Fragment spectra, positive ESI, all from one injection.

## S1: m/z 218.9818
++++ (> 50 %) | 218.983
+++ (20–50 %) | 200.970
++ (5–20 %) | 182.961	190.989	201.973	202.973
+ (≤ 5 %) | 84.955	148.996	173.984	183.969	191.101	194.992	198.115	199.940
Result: Tentative composition C3H9O7P2+. RT = 12 s.
Annotated peaks: m/z 182.961 C3H5O5P2+ (2 H2O lost); m/z 200.970 C3H7O6P2+ (H2O lost); m/z 218.983 precursor

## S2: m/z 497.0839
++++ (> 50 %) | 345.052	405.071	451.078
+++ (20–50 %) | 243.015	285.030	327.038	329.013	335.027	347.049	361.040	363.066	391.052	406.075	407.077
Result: Precursor loses CH2O2 to 451.078, C6H10O5 to 335.027. Tentative formulas, best first: C20H21N2O11S+ (100% of fragment height); C23H17N2O11+ (100% of fragment height). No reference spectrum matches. RT = 14 s

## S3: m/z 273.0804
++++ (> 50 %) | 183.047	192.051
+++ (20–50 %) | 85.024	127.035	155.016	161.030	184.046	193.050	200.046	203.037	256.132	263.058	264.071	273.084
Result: Tentative formulas, best first: C7H14N4NaO6+ (65% of fragment height). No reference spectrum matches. RT = 14 s

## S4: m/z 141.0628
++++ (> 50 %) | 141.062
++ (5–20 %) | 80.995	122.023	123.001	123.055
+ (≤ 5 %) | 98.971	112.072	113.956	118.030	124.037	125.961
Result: Ion formula C4H10N2NaO2+; adduct and structure open. A better scan would help confirm this. RT = 16 s

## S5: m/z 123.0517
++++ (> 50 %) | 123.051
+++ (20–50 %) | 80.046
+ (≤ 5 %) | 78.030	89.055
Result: Tentative composition CH7N4O3+. A better scan would help confirm this. RT = 20 s.
Candidates for CH3N3O3 [M+NH4]+, with the chance of each: Nitrourea, NC(=O)N[N+](=O)[O-], p=0.13; something else, p=0.87

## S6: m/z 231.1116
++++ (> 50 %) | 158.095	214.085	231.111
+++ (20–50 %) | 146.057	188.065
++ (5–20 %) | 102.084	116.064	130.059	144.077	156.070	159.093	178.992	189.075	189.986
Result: [M+H]+ of C13H14N2O2; a weak lead is Tetrahydroharman-3-carboxylic acid, CC1NC(C(=O)O)Cc2c1[nH]c1ccccc21 or something close to it. RT = 129 s

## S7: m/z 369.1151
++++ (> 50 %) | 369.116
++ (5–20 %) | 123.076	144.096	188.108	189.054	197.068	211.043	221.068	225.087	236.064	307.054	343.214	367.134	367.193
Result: Ion formula C15H22NaO9+; adduct and structure open. This ion alone may not settle the call. RT = 134 s

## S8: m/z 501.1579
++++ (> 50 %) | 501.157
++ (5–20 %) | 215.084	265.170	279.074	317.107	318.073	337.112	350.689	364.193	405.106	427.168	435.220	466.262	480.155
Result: Tentative composition C20H30NaO13+. A better scan would help confirm this. RT = 135 s

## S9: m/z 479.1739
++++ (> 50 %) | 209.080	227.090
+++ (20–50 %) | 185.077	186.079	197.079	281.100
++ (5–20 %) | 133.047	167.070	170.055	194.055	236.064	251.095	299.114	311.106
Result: [M+H]+ of C20H30O13; probably Kelampayoside A, COc1cc(OC2OC(COC3OCC(O)(CO)C3O)C(O)C(O)C2O)cc(OC)c1OC or a near isomer. Class: Organooxygen compounds. RT = 138 s.
Candidates for C20H30O13 [M+H]+, with the chance of each: Kelampayoside A, COc1cc(OC2OC(COC3OCC(O)(CO)C3O)C(O)C(O)C2O)cc(OC)c1OC, p=0.23; COc1cc(OC2OC(COC3OCC(O)C(O)C3O)C(O)C(O)C2O)cc(OC)c1OC, p=0.03; something else, p=0.74
Annotated peaks: m/z 167.070 C9H11O3+; m/z 197.079 C10H13O4+; m/z 209.080 C11H13O4+; m/z 227.090 C11H15O5+; m/z 281.100 C14H17O6+ (C6H14O7 lost); m/z 299.114 C14H19O7+ (C6H12O6 lost)

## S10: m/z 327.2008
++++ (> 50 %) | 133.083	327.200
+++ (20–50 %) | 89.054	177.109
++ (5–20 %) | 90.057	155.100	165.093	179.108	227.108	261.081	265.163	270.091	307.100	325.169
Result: Tentative composition C18H31O3S+. Much of the strong signal is not assigned to this ion. RT = 138 s

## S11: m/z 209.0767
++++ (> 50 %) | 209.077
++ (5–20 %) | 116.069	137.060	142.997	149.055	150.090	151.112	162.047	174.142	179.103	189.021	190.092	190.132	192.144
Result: Tentative composition C9H14NaO4+. A better scan would help confirm this. RT = 145 s

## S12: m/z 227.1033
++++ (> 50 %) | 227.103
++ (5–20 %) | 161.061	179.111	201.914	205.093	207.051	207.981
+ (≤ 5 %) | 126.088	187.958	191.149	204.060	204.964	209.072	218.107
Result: Tentative composition C13H16NaO2+. This ion alone may not settle the call. RT = 147 s

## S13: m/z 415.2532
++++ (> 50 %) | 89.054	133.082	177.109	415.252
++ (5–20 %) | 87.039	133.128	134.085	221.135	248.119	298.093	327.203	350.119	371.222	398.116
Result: Ion formula C18H39O10+; adduct and structure open. A better scan would help confirm this. Much of the strong signal is not assigned to this ion. RT = 148 s

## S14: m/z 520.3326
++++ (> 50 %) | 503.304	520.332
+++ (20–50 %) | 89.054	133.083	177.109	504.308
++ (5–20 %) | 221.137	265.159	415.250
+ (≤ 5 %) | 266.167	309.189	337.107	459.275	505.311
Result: Likely undecaethylene glycol, OCCOCCOCCOCCOCCOCCOCCOCCOCCOCCOCCO (C22H46O12, [M+NH4]+). A better scan would help confirm this. RT = 154 s.
Candidates for C22H46O12 [M+NH4]+, with the chance of each: undecaethylene glycol, OCCOCCOCCOCCOCCOCCOCCOCCOCCOCCOCCO, p=0.82; something else, p=0.18
Annotated peaks: m/z 177.109 C8H17O4+; m/z 221.137 C10H21O5+; m/z 265.159 C19H21O+; m/z 415.250 C18H39O10+ (C4H11NO2 lost); m/z 459.275 C20H43O11+ (C2H7NO lost); m/z 503.304 C22H47O12+ (NH3 lost); m/z 520.332 precursor

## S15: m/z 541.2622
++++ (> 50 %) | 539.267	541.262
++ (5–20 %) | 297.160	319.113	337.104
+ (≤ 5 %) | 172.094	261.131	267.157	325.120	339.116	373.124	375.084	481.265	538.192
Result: Tentative composition C22H46KO12+. This ion alone may not settle the call. RT = 154 s

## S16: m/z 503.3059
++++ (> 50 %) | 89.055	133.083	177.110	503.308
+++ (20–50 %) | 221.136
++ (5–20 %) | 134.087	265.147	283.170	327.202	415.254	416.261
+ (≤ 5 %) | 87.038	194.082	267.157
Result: Ion formula C22H47O12+; adduct and structure open. A better scan would help confirm this. Much of the strong signal is not assigned to this ion. RT = 154 s

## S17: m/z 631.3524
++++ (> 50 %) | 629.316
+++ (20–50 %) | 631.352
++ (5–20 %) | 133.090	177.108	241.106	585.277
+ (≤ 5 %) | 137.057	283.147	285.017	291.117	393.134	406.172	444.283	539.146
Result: Tentative composition C28H55O15+. This ion alone may not settle the call. Much of the strong signal is not assigned to this ion. RT = 158 s

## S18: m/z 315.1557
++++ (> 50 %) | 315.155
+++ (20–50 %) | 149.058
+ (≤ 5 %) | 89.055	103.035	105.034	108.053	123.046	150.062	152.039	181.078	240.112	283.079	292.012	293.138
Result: Ion C19H23O4+, likely [M+H]+ of C19H22O4; structure open. Class: Benzene and substituted derivatives. A better scan would help confirm this. RT = 160 s.
Annotated peaks: m/z 105.034 C7H5O+; m/z 149.058 C9H9O2+ (C10H14O2 lost); m/z 315.155 precursor

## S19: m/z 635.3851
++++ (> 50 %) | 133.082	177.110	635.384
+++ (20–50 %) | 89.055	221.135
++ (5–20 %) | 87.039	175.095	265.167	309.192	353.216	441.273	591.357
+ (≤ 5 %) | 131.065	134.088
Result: Ion formula C28H59O15+; adduct and structure open. A better scan would help confirm this. RT = 162 s

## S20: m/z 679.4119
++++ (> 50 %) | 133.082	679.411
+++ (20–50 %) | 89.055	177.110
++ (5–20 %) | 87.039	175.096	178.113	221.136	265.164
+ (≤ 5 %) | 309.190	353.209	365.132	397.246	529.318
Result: Ion formula C30H63O16+; adduct and structure open. RT = 163 s

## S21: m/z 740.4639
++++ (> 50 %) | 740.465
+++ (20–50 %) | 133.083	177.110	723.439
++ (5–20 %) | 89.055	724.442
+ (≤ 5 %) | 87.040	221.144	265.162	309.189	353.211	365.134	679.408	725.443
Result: Tentative composition C32H70NO17+. A better scan would help confirm this. RT = 166 s

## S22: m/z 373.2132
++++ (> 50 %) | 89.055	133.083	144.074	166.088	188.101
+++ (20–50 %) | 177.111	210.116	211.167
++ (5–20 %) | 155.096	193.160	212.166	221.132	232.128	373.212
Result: Likely magnesium adduct ion: MgC11H33N4O8+. RT = 166 s

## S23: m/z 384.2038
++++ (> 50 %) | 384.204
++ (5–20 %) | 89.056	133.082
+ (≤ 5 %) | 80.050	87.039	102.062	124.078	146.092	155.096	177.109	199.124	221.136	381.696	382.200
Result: Tentative composition C19H30NO7+. The call may need more than this one scan. RT = 167 s

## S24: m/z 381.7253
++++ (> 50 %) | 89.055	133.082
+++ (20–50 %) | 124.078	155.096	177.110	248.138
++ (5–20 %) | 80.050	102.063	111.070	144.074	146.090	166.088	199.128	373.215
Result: Small ions: 146.090 C5H12N3O2+, 80.050 C5H6N+. No formula scored well. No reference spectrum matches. RT = 167 s

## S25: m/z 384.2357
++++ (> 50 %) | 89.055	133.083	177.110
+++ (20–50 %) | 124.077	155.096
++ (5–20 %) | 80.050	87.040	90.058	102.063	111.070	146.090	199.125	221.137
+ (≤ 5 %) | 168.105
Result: Ion formula C18H35NNaO6+; adduct and structure open. This ion alone may not settle the call. Much of the strong signal is not assigned to this ion. RT = 167 s

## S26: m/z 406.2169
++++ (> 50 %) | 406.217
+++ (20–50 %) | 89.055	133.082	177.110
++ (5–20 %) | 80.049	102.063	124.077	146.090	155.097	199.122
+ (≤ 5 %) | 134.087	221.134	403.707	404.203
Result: Small ions: 146.090 C5H12N3O2+, 124.077 C7H10NO+. No formula scored well. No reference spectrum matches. RT = 168 s

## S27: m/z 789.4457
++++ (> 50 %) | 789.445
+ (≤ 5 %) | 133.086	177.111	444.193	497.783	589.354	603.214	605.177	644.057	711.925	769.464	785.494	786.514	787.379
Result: Tentative composition C41H66NaO13+. A better scan would help confirm this. RT = 169 s

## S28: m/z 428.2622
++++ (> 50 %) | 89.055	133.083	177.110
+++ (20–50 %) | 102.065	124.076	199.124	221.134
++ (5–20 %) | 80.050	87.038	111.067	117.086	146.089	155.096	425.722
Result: Small ions: 124.076 C7H10NO+, 80.050 C5H6N+. No formula scored well. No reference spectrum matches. RT = 171 s

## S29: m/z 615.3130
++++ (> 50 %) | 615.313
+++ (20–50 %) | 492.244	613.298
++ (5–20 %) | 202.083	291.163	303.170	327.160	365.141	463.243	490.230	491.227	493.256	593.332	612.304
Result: Ion C33H44N4NaO6+, likely [M+Na]+ of C33H44N4O6; structure open. Class: Tetrapyrroles and derivatives. This ion alone may not settle the call. RT = 184 s

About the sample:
Organism: Homo sapiens
Mass spectrometer: maXis
Clinical group: healthy
Material: feces
Data set: DrugMetabolism
Keywords: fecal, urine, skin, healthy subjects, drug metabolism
